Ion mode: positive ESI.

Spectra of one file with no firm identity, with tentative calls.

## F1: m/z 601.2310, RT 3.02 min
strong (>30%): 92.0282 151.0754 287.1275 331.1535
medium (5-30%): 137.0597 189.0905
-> Low-mass fragments fit 151.0754 C9H11O2+, 137.0597 C8H9O2+. No confident formula. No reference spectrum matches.

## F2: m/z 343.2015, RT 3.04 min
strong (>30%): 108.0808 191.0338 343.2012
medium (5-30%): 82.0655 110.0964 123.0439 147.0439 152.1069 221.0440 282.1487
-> Ion C20H27N2O3+, likely [M+H]+ of C20H26N2O3; structure open.

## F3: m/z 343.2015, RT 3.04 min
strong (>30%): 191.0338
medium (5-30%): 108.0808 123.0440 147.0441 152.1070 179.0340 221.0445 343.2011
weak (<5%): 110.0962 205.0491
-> Ion C20H27N2O3+, likely [M+H]+ of C20H26N2O3; structure open.

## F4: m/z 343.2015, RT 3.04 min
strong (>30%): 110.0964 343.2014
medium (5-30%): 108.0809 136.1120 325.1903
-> Ion C20H27N2O3+, likely [M+H]+ of C20H26N2O3; structure open.
Annotated peaks: m/z 343.2014 precursor; m/z 325.1903 C20H25N2O2+ loss of H2O; m/z 136.1120 C9H14N+; m/z 110.0964 C7H12N+; m/z 108.0809 C7H10N+
Ranked candidates for C20H26N2O3 [M+H]+: CCC1(O)CN2CCC1CC2C(O)c1ccnc2ccc(OC)cc12 0.14; other 0.86

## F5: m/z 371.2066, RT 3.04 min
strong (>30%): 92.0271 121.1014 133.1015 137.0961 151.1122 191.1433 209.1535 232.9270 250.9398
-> Ion C19H31O7+, likely [M+H]+ of C19H30O7; structure open.
Annotated peaks: m/z 209.1535 C13H21O2+ loss of C6H10O5; m/z 191.1433 C13H19O+ loss of C6H12O6; m/z 151.1122 C10H15O+; m/z 137.0961 C9H13O+; m/z 133.1015 C10H13+; m/z 121.1014 C9H13+

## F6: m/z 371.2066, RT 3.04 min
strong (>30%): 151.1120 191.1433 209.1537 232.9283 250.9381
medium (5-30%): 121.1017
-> Best ion formula, uncertain: C19H31O7+.
Annotated peaks: m/z 209.1537 C13H21O2+ loss of C6H10O5; m/z 191.1433 C13H19O+ loss of C6H12O6; m/z 151.1120 C10H15O+; m/z 121.1017 C9H13+

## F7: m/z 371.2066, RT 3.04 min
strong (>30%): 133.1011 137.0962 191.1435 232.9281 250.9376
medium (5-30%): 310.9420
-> Best ion formula, uncertain: C19H31O7+.
Annotated peaks: m/z 191.1435 C13H19O+ loss of C6H12O6; m/z 137.0962 C9H13O+; m/z 133.1011 C10H13+

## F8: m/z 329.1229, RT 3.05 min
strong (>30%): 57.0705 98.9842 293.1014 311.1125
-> Best ion formula, uncertain: C15H21O8+.
Annotated peaks: m/z 311.1125 C15H19O7+ loss of H2O; m/z 293.1014 C15H17O6+ loss of 2 H2O; m/z 57.0705 C4H9+
Ranked candidates for C15H20O8 [M+H]+: Anisatin, CC1CC(O)C2(O)C13CC(OC(=O)C3O)C(C)(O)C21COC1=O 0.13; CC1CC(O)C2(O)C13CC(OC(=O)C3O)C1(O)C(=O)OCC12C 0.04; other 0.83

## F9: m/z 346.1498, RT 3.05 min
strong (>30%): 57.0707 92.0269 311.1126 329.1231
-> Best ion formula, uncertain: C15H24NO8+. This ion alone may not settle the call.
Annotated peaks: m/z 329.1231 C15H21O8+ loss of NH3; m/z 311.1126 C15H19O7+ loss of H2O + NH3; m/z 57.0707 C4H9+

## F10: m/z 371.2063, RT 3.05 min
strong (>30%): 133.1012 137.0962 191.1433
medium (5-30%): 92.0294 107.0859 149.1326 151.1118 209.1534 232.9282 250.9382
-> Best ion formula, uncertain: C19H31O7+.
Annotated peaks: m/z 209.1534 C13H21O2+ loss of C6H10O5; m/z 191.1433 C13H19O+ loss of C6H12O6; m/z 151.1118 C10H15O+; m/z 149.1326 C11H17+; m/z 137.0962 C9H13O+; m/z 133.1012 C10H13+; m/z 107.0859 C8H11+

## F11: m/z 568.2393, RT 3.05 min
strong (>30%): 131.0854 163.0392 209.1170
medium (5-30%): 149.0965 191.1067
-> [M+NH4]+ of C27H34O12; a weak lead is O=C(O)CC1CCC(=O)C1CC=CCCOC1OC(COC(=O)C=Cc2ccc(O)c(O)c2)C(O)C(O)C1O or something close to it. Class: Fatty Acyls.
Annotated peaks: m/z 209.1170 C12H17O3+; m/z 191.1067 C12H15O2+; m/z 163.0392 C9H7O3+; m/z 149.0965 C10H13O+; m/z 131.0854 C10H11+
Ranked candidates for C27H34O12 [M+NH4]+: O=C(O)CC1CCC(=O)C1CC=CCCOC1OC(COC(=O)C=Cc2ccc(O)c(O)c2)C(O)C(O)C1O 0.18; CC(C=CCC1C(=O)CCC1CC(=O)O)OC1OC(COC(=O)C=Cc2ccc(O)c(O)c2)C(O)C(O)C1O (in silico) 0.03; other 0.79

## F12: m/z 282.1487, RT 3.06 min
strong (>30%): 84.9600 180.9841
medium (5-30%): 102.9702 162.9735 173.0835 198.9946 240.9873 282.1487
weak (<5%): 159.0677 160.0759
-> Best ion formula, uncertain: C18H20NO2+. May be an in-source fragment. Much of the strong signal is not assigned to this ion.

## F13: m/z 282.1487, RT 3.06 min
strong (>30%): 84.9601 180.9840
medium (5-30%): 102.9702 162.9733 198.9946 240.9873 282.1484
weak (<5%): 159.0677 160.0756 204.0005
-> Best ion formula, uncertain: C18H20NO2+. May be an in-source fragment. Much of the strong signal is not assigned to this ion.

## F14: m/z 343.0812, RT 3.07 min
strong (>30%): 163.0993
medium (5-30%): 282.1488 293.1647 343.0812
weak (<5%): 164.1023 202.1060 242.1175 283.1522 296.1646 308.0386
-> Composition C18H15O7+; not identified further. A better scan would help confirm this. Much of the strong signal is not assigned to this ion.

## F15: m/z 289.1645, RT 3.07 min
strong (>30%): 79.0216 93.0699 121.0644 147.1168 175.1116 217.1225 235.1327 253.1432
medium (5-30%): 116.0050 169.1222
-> Ion C14H25O6+, likely [M+H]+ of C14H24O6; structure open.
Annotated peaks: m/z 253.1432 C14H21O4+ loss of 2 H2O; m/z 235.1327 C14H19O3+ loss of 3 H2O; m/z 217.1225 C14H17O2+ loss of H8O4; m/z 175.1116 C12H15O+ loss of C2H10O5; m/z 169.1222 C10H17O2+ loss of C4H8O4; m/z 147.1168 C11H15+ loss of C3H10O6; m/z 121.0644 C8H9O+ loss of C6H16O5; m/z 93.0699 C7H9+ loss of C7H16O6
Ranked candidates for C14H24O6 [M+H]+: 3,10-dihydroxy-4,9-dimethyldodec-6-enedioic acid, CC(CC=CCC(C)C(O)CC(=O)O)C(O)CC(=O)O 0.32; other 0.68

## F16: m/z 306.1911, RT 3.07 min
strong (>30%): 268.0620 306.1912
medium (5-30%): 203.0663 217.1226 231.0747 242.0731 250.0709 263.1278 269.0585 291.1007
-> Best ion formula, uncertain: C14H28NO6+. A better scan would help confirm this. Much of the strong signal is not assigned to this ion.

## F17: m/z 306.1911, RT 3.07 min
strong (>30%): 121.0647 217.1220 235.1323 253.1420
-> Best ion formula, uncertain: C14H28NO6+.
Annotated peaks: m/z 235.1323 C14H19O3+ loss of H9NO3; m/z 217.1220 C14H17O2+ loss of H11NO4; m/z 121.0647 C8H9O+ loss of C6H19NO5

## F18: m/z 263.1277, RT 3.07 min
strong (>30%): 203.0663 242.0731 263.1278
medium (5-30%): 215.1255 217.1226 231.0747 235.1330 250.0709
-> Best ion formula, uncertain: C15H19O4+. Much of the strong signal is not assigned to this ion.

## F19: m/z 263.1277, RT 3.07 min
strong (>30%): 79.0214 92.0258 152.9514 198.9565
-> Composition C15H19O4+; not identified further. A better scan would help confirm this. Much of the strong signal is not assigned to this ion.

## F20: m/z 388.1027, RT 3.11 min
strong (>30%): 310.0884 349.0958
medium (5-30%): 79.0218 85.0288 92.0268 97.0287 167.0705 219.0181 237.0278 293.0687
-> Low-mass fragments fit 167.0705 C9H11O3+, 97.0287 C5H5O2+, 85.0288 C4H5O2+. No confident formula. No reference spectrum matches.

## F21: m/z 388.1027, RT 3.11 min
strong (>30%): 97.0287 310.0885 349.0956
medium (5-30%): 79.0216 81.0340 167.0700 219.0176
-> Low-mass fragments fit 97.0287 C5H5O2+, 81.0340 C5H5O+. No confident formula. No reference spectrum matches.

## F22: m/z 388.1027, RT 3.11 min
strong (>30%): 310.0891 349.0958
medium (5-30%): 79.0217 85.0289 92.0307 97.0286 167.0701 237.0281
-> Low-mass fragments fit 97.0286 C5H5O2+, 85.0289 C4H5O2+. No confident formula. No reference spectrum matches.

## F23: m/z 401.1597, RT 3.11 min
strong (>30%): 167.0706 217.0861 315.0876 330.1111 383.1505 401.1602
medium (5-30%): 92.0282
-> Composition C22H25O7+; not identified further.

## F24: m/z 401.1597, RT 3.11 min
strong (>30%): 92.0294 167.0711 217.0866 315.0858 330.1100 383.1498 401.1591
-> [M+H-H2O]+ of C22H26O8, probably syringaresinol, COc1cc(C2OCC3C(c4cc(OC)c(O)c(OC)c4)OCC23)cc(OC)c1O.
Annotated peaks: m/z 401.1591 precursor; m/z 383.1498 C22H23O6+ loss of H2O; m/z 330.1100 C18H18O6+•; m/z 315.0858 C17H15O6+ loss of C5H10O; m/z 217.0866 C13H13O3+ loss of C9H12O4; m/z 167.0711 C9H11O3+
Ranked candidates for C22H26O8 [M+H-H2O]+: syringaresinol, COc1cc(C2OCC3C(c4cc(OC)c(O)c(OC)c4)OCC23)cc(OC)c1O 0.89; other 0.11

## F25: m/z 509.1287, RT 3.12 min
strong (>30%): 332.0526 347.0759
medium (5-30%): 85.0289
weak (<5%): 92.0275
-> [M+H]+ of C23H24O13; a weak lead is Spinacetin 3-glucoside, COc1cc(-c2oc3cc(O)c(OC)c(O)c3c(=O)c2OC2OC(CO)C(O)C(O)C2O)ccc1O or something close to it.
Annotated peaks: m/z 347.0759 C17H15O8+ loss of C6H10O5; m/z 332.0526 C16H12O8+•; m/z 85.0289 C4H5O2+

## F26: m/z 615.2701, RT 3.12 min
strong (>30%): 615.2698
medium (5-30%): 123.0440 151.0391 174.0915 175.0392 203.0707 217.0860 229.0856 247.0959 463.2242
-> Low-mass fragments fit 123.0440 C7H7O2+. Tentative formulas, best first: C35H39N2O8+ (88% of fragment height). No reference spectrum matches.

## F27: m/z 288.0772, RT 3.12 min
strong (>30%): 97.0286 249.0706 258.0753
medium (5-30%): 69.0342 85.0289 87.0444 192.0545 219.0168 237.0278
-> Low-mass fragments fit 97.0286 C5H5O2+, 87.0444 C4H7O2+, 85.0289 C4H5O2+. No confident formula. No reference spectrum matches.

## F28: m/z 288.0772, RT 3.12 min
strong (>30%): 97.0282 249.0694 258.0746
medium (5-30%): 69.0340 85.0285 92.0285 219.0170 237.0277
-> Low-mass fragments fit 97.0282 C5H5O2+, 85.0285 C4H5O2+, 69.0340 C4H5O+. No confident formula. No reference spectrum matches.

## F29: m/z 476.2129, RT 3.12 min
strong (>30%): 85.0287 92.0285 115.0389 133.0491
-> Ion C21H34NO11+, likely [M+NH4]+ of C21H30O11; structure open.
Annotated peaks: m/z 133.0491 C5H9O4+; m/z 115.0389 C5H7O3+; m/z 85.0287 C4H5O2+
Ranked candidates for C21H30O11 [M+NH4]+: 2-Methoxy-4-allylphenyl 6-O-apio-furanosyl-glucopyranoside, C=CCc1ccc(OC2OC(COC3OCC(O)(CO)C3O)C(O)C(O)C2O)c(OC)c1 0.37; Gein, C=CCc1ccc(OC2OC(COC3OCC(O)C(O)C3O)C(O)C(O)C2O)c(OC)c1 0.19; other 0.44

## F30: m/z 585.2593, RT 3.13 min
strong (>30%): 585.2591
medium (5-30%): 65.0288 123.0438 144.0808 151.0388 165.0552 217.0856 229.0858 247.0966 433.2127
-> Low-mass fragments fit 144.0808 C10H10N+, 123.0438 C7H7O2+. Tentative formulas, best first: C34H37N2O7+ (91% of fragment height). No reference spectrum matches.

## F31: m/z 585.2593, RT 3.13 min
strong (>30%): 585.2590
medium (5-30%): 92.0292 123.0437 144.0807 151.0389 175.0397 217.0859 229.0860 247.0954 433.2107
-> Low-mass fragments fit 144.0807 C10H10N+, 123.0437 C7H7O2+. No confident formula. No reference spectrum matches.

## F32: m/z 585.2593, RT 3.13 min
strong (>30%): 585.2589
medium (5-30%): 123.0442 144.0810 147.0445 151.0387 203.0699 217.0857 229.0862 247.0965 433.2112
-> Low-mass fragments fit 144.0810 C10H10N+, 123.0442 C7H7O2+. Tentative formulas, best first: C34H37N2O7+ (95% of fragment height). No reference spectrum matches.

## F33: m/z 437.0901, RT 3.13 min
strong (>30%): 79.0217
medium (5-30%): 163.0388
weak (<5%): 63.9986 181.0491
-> Tentative formulas, best first: C20H21O9S+ (76% of fragment height). The first would be C20H20O9S as [M+H]+. Under C20H21O9S+: fragment formulas: 163.0388 C9H7O3+, 79.0217 C2H7OS+. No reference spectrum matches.

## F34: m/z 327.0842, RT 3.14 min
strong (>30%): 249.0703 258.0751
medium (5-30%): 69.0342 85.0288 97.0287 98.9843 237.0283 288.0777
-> Low-mass fragments fit 97.0287 C5H5O2+, 85.0288 C4H5O2+. No confident formula. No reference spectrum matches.
